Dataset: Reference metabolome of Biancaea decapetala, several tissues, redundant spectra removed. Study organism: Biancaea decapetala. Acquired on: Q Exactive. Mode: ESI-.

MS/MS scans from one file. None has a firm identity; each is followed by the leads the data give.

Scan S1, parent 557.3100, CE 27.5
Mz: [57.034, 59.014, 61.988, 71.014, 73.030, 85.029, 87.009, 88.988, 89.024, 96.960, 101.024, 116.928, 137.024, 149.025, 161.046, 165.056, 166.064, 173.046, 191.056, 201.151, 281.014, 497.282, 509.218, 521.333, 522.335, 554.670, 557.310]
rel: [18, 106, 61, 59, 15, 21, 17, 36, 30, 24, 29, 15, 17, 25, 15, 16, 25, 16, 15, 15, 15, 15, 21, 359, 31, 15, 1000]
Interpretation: Tentative composition C26H50ClO10-.
Peaks: 557.310: precursor; 521.333: C26H49O10- (loss of HCl); 191.056: C7H11O6-; 173.046: C7H9O5-; 165.056: C9H9O3-; 161.046: C6H9O5-; 149.025: C8H5O3-; 137.024: C7H5O3-; 101.024: C4H5O3-; 89.024: C3H5O3-; 88.988: C2HO4-; 87.009: C3H3O3-; 85.029: C4H5O2-; 73.030: C3H5O2-; 71.014: C3H3O2-; 59.014: C2H3O2-; 57.034: C3H5O-

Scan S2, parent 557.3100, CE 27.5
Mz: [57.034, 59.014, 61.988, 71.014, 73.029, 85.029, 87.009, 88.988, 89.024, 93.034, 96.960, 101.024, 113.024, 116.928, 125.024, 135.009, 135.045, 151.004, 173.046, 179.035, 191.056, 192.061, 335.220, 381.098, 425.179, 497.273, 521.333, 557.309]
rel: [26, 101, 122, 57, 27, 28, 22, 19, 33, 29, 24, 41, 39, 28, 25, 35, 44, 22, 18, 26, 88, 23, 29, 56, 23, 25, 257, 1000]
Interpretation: Tentative composition C26H50ClO10-.
Peaks: 557.309: precursor; 521.333: C26H49O10- (loss of HCl); 191.056: C7H11O6-; 179.035: C9H7O4-; 173.046: C7H9O5-; 135.045: C8H7O2-; 125.024: C6H5O3-; 113.024: C5H5O3-; 101.024: C4H5O3-; 93.034: C6H5O-; 89.024: C3H5O3-; 88.988: C2HO4-; 87.009: C3H3O3-; 85.029: C4H5O2-; 73.029: C3H5O2-; 71.014: C3H3O2-; 59.014: C2H3O2-; 57.034: C3H5O-

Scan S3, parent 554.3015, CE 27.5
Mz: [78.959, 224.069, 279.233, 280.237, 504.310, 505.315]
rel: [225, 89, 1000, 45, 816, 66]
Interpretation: Probably LPC 18:2, C26H50NO7P, as [M+Cl]-.
Peaks: 279.233: C18H31O2-

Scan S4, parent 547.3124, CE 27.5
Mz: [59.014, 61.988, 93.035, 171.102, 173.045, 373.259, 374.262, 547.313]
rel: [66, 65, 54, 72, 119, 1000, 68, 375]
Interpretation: By mass alone: 93.035 C6H5O-, 59.014 C2H3O2-.

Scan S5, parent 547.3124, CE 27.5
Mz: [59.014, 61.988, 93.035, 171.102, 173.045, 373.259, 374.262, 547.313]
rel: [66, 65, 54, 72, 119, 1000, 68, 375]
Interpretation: By mass alone: 93.035 C6H5O-, 59.014 C2H3O2-.

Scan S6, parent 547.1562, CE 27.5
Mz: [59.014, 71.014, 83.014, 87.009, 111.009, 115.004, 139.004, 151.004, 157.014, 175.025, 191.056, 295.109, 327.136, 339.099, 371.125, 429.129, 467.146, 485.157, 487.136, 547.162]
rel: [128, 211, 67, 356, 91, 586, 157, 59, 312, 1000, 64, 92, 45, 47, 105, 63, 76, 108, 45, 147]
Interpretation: Tentative composition C25H27N2O12-.
Peaks: 547.162: precursor; 487.136: C23H23N2O10- (loss of C2H4O2); 485.157: C24H25N2O9- (loss of CH2O3); 467.146: C24H23N2O8- (loss of CH4O4); 371.125: C19H19N2O6- (loss of C6H8O6); 339.099: C18H15N2O5-; 327.136: C18H19N2O4-; 295.109: C17H15N2O3-; 191.056: C7H11O6-; 175.025: C6H7O6-; 157.014: C6H5O5-; 115.004: C4H3O4-; 111.009: C5H3O3-; 87.009: C3H3O3-; 83.014: C4H3O2-; 71.014: C3H3O2-; 59.014: C2H3O2-

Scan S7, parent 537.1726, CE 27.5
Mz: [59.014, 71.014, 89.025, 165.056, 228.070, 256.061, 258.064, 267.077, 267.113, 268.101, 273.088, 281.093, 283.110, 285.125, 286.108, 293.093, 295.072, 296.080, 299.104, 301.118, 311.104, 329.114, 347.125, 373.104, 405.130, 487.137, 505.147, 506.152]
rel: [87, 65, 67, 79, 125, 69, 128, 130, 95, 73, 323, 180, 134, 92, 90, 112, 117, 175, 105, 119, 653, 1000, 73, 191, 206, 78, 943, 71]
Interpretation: Neutral losses: CH4O to 505.147, C5H8O4 to 405.130. By mass alone: 89.025 C3H5O3-, 71.014 C3H3O2-, 59.014 C2H3O2-.

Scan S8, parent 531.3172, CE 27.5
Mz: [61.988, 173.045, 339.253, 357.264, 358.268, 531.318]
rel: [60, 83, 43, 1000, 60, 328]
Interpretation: Tentative composition C27H47O10-.
Peaks: 531.318: precursor; 357.264: C20H37O5- (loss of C7H10O5); 173.045: C7H9O5-

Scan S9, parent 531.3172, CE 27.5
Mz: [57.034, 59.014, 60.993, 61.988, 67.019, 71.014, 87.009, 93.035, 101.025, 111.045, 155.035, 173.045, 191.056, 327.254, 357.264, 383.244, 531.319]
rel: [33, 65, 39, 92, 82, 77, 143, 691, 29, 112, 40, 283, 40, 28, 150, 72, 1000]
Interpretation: Tentative composition C27H47O10-.
Peaks: 531.319: precursor; 383.244: C21H35O6- (loss of C6H12O4); 327.254: C19H35O4-; 191.056: C7H11O6-; 173.045: C7H9O5-; 155.035: C7H7O4-; 111.045: C6H7O2-; 101.025: C4H5O3-; 93.035: C6H5O-; 87.009: C3H3O3-; 71.014: C3H3O2-; 67.019: C4H3O-; 60.993: CHO3-; 59.014: C2H3O2-; 57.034: C3H5O-

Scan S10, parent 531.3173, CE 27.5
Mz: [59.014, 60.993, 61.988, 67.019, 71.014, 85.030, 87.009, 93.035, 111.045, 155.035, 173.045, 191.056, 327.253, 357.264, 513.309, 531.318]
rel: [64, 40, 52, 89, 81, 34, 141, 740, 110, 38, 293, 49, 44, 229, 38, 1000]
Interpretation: Tentative composition C27H47O10-.
Peaks: 531.318: precursor; 513.309: C27H45O9- (loss of H2O); 357.264: C20H37O5- (loss of C7H10O5); 191.056: C7H11O6-; 173.045: C7H9O5-; 155.035: C7H7O4-; 111.045: C6H7O2-; 93.035: C6H5O-; 87.009: C3H3O3-; 85.030: C4H5O2-; 71.014: C3H3O2-; 67.019: C4H3O-; 60.993: CHO3-; 59.014: C2H3O2-

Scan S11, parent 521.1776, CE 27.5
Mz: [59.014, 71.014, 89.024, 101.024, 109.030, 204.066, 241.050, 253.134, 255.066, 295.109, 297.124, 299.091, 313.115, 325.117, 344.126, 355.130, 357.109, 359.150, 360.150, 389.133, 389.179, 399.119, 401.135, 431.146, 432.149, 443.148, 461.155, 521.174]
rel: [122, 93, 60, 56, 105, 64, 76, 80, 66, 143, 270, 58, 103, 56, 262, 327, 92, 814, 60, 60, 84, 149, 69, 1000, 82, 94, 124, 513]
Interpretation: By mass alone: 109.030 C6H5O2-, 89.024 C3H5O3-, 71.014 C3H3O2-, 59.014 C2H3O2-.

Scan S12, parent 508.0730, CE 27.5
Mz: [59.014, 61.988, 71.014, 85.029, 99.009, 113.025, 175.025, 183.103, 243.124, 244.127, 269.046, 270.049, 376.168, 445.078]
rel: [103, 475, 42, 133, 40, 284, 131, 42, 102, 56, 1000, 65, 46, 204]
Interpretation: By mass alone: 113.025 C5H5O3-, 85.029 C4H5O2-, 59.014 C2H3O2-. Commonly read as 113.025 (hexuronic acid or hexose fragment), though other structures fit.

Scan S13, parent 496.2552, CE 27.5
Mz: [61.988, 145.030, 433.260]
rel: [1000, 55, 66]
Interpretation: Tentative composition C25H38NO9-.
Peaks: 145.030: C9H5O2-

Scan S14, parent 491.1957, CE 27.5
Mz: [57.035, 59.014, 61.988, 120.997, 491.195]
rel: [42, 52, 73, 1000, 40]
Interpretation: C22H35O10S-; most likely C22H36O10S as [M-H]-. No structure assigned.
Peaks: 491.195: precursor; 120.997: C3H5O3S-; 59.014: C2H3O2-; 57.035: C3H5O-

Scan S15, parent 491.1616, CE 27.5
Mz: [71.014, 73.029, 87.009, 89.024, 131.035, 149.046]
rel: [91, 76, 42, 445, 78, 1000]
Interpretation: Candidate ion formulas, none certain: C30H23N2O5- (96% of fragment height). By mass alone: 131.035 C5H7O4-, 89.024 C3H5O3-, 73.029 C3H5O2-, 71.014 C3H3O2-. Commonly read as 89.024 (lactate), though other structures fit.
